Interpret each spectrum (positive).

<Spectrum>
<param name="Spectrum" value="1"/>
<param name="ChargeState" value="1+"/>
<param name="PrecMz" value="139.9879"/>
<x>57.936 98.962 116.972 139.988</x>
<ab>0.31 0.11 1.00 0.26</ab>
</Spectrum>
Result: Reads as inorganic or metal-containing ion. It comes off at 5.7 min.

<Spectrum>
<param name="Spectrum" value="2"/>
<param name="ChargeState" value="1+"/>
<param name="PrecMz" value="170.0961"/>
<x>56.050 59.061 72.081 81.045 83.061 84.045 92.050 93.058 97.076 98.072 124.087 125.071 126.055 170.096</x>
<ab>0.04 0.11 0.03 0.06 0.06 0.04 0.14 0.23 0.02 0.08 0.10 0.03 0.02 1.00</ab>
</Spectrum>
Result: The ion is C12H12N+. It comes off at 5.2 min.

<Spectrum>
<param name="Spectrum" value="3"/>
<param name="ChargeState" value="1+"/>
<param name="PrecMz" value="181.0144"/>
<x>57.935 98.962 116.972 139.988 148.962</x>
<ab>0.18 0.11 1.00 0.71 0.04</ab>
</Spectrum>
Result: Reads as inorganic or metal-containing ion. It comes off at 5.7 min.

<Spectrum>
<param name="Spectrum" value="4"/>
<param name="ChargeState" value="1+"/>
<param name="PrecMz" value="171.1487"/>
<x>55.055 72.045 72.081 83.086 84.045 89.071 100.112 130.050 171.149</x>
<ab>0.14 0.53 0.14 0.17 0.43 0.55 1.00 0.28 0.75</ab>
<ion>"C4H7+" "C3H6NO+ (loss of C6H13N)" "C4H10N+ (loss of C5H9NO)" "C6H11+ (loss of C3H8N2O)" "C4H6NO+ (loss of C5H13N)" "C3H9N2O+ (loss of C6H10)" "C6H14N+ (loss of C3H5NO)" "" "C9H19N2O+ precursor"</ion>
</Spectrum>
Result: C9H19N2O+; most likely C9H18N2O as [M+H]+. No structure assigned. It comes off at 5.1 min.

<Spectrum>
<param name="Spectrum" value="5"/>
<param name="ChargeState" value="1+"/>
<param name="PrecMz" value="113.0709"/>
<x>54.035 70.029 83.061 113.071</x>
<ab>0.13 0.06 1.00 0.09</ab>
<ion>"C3H4N+ (loss of C2H5NO)" "C3H4NO+ (loss of C2H5N)" "C4H7N2+ (loss of CH2O)" "C5H9N2O+ precursor"</ion>
</Spectrum>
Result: C5H9N2O+; most likely C5H8N2O as [M+H]+. No structure assigned. It comes off at 5.1 min.

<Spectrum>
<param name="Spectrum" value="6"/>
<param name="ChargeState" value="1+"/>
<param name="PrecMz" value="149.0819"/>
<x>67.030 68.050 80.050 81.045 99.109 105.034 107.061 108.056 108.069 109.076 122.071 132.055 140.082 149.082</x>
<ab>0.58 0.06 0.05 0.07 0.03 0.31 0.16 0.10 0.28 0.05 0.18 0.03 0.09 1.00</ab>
<ion>"C3H3N2+ (loss of C4H6N2)" "C4H6N+ (loss of C3H3N3)" "C5H6N+ (loss of C2H3N3)" "C4H5N2+ (loss of C3H4N2)" "" "" "C6H7N2+ (loss of CH2N2)" "C5H6N3+ (loss of C2H3N)" "C6H8N2+•" "C6H9N2+ (loss of CN2)" "C6H8N3+ (loss of HCN)" "C7H6N3+ (loss of NH3)" "" "C7H9N4+ precursor"</ion>
</Spectrum>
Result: C7H9N4+; most likely C7H8N4 as [M+H]+. No structure assigned. It comes off at 5.5 min.
Structure candidates for C7H8N4 [M+H]+, most likely first: (4,6-Dimethylpyrimidin-2-yl)cyanamide, Cc1cc(C)nc(NC#N)n1 (17%) | (2,6-dimethylpyrimidin-4-yl)cyanamide, Cc1cc(NC#N)nc(C)n1 (10%) | 5,7-dimethyl-[1,2,4]triazolo[1,5-a]pyrimidine, Cc1cc(C)n2ncnc2n1 (6%) | not listed (67%)

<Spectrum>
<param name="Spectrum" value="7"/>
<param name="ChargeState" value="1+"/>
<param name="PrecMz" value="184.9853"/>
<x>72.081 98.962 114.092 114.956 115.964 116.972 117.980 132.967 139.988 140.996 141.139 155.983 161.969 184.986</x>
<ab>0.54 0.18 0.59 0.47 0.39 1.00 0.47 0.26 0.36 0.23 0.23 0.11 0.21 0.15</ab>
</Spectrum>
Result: Reads as inorganic or metal-containing ion. This scan alone may not settle the call. It comes off at 5.2 min.

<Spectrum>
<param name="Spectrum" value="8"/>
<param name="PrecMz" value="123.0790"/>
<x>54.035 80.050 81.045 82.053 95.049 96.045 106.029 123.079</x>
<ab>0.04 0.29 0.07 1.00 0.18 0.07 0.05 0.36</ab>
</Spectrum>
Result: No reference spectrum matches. No confident formula. Mass differences fit C2H4 to 95.049. By mass alone: 95.049 C6H7O+, 81.045 C4H5N2+, 80.050 C5H6N+. It comes off at 5.3 min.

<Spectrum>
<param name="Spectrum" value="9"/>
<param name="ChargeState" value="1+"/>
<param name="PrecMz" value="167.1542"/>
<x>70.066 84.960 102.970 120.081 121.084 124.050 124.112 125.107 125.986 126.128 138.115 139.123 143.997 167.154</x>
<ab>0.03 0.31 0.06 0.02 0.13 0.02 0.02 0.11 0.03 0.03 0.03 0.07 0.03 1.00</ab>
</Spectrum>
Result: The ion is C10H19N2+. This scan alone may not settle the call. It comes off at 5.7 min.

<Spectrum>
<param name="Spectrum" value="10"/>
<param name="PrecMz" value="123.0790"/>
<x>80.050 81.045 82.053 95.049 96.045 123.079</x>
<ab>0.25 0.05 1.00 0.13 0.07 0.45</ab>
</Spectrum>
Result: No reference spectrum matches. No confident formula. Mass differences fit C2H4 to 95.049. By mass alone: 95.049 C6H7O+, 81.045 C4H5N2+, 80.050 C5H6N+. It comes off at 5.1 min.

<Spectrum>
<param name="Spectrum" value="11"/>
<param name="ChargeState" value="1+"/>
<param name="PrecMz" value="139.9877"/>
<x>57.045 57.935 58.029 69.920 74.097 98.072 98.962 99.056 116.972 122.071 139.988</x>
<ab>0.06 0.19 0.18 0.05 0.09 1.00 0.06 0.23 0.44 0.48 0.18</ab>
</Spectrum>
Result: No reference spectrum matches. No confident formula. It comes off at 5.5 min.

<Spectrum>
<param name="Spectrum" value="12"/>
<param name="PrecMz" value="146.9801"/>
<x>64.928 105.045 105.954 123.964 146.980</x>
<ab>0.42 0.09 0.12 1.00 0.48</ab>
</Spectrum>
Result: Probably not a sample metabolite as such: magnesium adduct ion, MgC2H4N2O2Cl+. It comes off at 5.4 min.

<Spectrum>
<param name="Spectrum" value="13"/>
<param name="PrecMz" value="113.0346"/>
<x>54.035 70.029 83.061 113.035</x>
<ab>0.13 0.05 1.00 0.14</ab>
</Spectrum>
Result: The ion is C4H5N2O2+. Some main peaks are unassigned, so the spectrum may be mixed. It comes off at 5.5 min.

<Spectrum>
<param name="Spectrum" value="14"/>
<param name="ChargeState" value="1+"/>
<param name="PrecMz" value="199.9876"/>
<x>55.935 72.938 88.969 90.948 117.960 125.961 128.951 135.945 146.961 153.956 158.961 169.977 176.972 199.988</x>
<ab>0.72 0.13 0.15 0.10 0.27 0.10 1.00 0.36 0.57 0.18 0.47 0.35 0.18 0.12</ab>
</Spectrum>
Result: Reads as inorganic or metal-containing ion. It comes off at 5.8 min.

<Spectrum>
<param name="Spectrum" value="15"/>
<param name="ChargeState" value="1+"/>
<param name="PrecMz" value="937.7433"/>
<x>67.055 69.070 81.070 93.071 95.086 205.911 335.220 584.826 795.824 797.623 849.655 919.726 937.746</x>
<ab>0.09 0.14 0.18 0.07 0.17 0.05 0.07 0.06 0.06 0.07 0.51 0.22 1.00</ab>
<ion>"C5H7+" "C5H9+" "C6H9+" "C7H9+" "C7H11+" "" "C15H31N2O6+" "" "" "C45H85N2O9+" "C49H89N2O9+ (loss of C5H12O)" "" "C54H101N2O10+ precursor"</ion>
</Spectrum>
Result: C54H101N2O10+; most likely C54H97NO10 as [M+NH4]+. No structure assigned. It comes off at 5.1 min.
Structure candidates for C54H97NO10 [M+NH4]+, most likely first: CCCCCCCCCC=CCCC=CC(O)C(COC1OC(CO)C(O)C(O)C1O)NC(=O)CCC=CCC=CCCCCCCCCOC(=O)CCCCCCCCCCCCC (7%) | CCCCC=CCCCCCCC(O)C(=O)NC(COC1OC(CO)C(O)C(O)C1OC(=O)CCC=CCC=CCCCCCCCC)C(O)C=CCCCCCCCCCCCCC (6%) | CCCCCCCCC=CCCC=CC(O)C(COC1OC(CO)C(O)C(O)C1O)NC(=O)CCC=CCC=CCCCCCCCCOC(=O)CCCCCCCCCCCCCC (5%) | CCCCCCC=CCCC=CC(O)C(COC1OC(CO)C(O)C(O)C1O)NC(=O)CCC=CCC=CCCCCCCCCOC(=O)CCCCCCCCCCCCCCCC (4%) | CCCCCC=CCCC=CC(O)C(COC1OC(CO)C(O)C(O)C1O)NC(=O)CCC=CCC=CCCCCCCCCOC(=O)CCCCCCCCCCCCCCCCC (4%) | not listed (74%)

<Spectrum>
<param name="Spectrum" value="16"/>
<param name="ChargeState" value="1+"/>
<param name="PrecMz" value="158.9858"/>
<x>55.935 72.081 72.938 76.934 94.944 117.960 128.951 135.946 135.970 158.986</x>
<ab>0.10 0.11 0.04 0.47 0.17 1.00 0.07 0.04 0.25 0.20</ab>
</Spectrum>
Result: Probably not a sample metabolite as such: chromium adduct ion, CrC3H6N3Na+. It comes off at 5.8 min.

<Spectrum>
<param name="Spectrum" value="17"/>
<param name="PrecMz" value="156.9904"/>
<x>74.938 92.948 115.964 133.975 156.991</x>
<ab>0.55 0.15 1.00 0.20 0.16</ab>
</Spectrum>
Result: Reads as inorganic or metal-containing ion. It comes off at 5.8 min.

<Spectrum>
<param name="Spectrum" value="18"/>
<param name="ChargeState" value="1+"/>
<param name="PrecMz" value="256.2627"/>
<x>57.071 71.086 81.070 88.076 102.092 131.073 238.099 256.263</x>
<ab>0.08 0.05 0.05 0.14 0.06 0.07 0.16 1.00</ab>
<ion>"C4H9+" "C5H11+" "C6H9+" "C4H10NO+" "C5H12NO+" "" "" "C16H34NO+ precursor"</ion>
</Spectrum>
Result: [M+H]+ of C16H33NO; a weak lead is Palmitamide, CCCCCCCCCCCCCCCC(N)=O or something close to it. It comes off at 5.1 min.
Structure candidates for C16H33NO [M+H]+, most likely first: Palmitamide, CCCCCCCCCCCCCCCC(N)=O (68%) | not listed (32%)

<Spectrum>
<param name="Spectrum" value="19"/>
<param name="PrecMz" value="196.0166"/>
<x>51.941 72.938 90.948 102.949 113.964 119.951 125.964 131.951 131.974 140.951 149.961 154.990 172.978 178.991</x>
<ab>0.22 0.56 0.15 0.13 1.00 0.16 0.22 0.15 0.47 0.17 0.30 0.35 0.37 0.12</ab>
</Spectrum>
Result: Reads as inorganic or metal-containing ion. It comes off at 5.8 min.

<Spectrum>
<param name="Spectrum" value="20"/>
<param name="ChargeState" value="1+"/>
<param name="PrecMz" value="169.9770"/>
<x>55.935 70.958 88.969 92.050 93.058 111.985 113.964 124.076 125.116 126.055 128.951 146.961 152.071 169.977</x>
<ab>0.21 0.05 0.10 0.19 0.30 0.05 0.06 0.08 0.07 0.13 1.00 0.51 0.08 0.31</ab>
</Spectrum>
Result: Reads as inorganic or metal-containing ion. It comes off at 5.8 min.

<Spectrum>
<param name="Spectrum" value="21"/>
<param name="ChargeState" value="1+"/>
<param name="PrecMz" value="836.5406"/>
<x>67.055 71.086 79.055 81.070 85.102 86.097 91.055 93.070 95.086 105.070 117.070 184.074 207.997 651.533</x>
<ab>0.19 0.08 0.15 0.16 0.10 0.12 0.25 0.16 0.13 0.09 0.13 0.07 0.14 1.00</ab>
<ion>"C5H7+" "C5H11+" "C6H7+" "C6H9+" "C6H13+" "C5H12N+" "C7H7+" "C7H9+" "C7H11+" "C8H9+" "C9H9+" "C5H15NO4P+" "" ""</ion>
</Spectrum>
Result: The ion is C46H79NO10P+. Class: Glycerophospholipids. It comes off at 5.5 min.

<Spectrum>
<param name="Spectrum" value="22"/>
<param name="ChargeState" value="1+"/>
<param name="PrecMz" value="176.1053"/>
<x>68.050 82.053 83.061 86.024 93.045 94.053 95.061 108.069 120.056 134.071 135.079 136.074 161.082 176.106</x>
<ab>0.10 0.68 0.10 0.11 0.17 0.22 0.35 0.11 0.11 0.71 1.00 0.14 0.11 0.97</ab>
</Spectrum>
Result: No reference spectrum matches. No confident formula. By mass alone: 134.071 C7H8N3+, 120.056 C6H6N3+, 86.024 C3H4NO2+, 83.061 C4H7N2+, 68.050 C4H6N+. It comes off at 5.2 min.

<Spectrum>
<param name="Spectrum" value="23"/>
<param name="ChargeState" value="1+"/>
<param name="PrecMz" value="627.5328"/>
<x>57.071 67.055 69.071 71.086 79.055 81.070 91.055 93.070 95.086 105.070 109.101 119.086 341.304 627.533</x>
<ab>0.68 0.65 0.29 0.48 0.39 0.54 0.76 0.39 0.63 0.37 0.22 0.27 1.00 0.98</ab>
<ion>"C4H9+" "C5H7+" "C5H9+" "C5H11+" "C6H7+" "C6H9+" "C7H7+" "C7H9+" "C7H11+" "C8H9+" "C8H13+" "C9H11+" "" "C41H71O4+ precursor"</ion>
</Spectrum>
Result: Tentative composition C41H71O4+. It comes off at 5.5 min.

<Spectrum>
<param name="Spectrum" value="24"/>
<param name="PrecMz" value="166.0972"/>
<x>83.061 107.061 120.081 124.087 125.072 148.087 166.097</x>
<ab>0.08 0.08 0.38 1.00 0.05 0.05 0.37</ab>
<ion>"C4H7N2+ (loss of C4H5NO)" "C6H7N2+ (loss of C2H5NO)" "" "C6H10N3+ (loss of C2H2O)" "C6H9N2O+ (loss of C2H3N)" "C8H10N3+ (loss of H2O)" "C8H12N3O+ precursor"</ion>
</Spectrum>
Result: C8H12N3O+; most likely C8H11N3O as [M+H]+. No structure assigned. It comes off at 5.4 min.
Structure candidates for C8H11N3O [M+H]+, most likely first: N-(4,6-dimethylpyrimidin-2-yl)acetamide, CC(=O)Nc1nc(C)cc(C)n1 (10%) | not listed (90%)

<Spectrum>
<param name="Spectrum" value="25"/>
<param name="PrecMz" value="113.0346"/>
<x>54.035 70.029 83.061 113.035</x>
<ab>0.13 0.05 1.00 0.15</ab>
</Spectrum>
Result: The ion is C4H5N2O2+. Some main peaks are unassigned, so the spectrum may be mixed. It comes off at 5.1 min.

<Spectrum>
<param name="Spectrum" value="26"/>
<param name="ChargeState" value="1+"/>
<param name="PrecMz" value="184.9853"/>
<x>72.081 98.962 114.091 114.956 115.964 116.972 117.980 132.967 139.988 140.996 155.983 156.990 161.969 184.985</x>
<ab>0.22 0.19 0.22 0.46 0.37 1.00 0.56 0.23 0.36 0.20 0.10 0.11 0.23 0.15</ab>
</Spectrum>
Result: Reads as inorganic or metal-containing ion. It comes off at 5.6 min.

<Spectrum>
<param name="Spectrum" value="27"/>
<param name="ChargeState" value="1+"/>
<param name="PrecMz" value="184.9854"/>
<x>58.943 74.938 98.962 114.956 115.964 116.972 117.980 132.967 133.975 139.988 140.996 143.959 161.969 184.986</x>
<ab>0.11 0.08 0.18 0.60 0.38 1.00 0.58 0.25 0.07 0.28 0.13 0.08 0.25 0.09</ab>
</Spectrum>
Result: Reads as inorganic or metal-containing ion. It comes off at 5.7 min.

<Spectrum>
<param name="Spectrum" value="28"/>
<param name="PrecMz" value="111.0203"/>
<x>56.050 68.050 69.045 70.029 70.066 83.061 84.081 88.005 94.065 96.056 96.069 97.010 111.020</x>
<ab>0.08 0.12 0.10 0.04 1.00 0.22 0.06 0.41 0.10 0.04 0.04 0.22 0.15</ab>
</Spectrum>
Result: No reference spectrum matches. No confident formula. It comes off at 5.3 min.

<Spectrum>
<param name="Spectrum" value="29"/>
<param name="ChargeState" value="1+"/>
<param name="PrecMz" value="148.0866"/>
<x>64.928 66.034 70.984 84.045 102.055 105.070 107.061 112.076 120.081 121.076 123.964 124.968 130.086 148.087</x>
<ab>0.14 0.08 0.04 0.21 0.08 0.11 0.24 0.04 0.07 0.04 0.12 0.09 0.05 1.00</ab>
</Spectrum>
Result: The ion is C8H10N3+. May be an in-source fragment. It comes off at 5.5 min.

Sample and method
MS platform: Q Exactive Plus
Study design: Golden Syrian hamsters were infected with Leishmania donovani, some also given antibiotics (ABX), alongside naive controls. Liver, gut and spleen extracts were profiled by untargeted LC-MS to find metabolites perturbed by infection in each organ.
Run details: run type: blank; method: C8 column, positive mode, Q Exactive Plus
Title: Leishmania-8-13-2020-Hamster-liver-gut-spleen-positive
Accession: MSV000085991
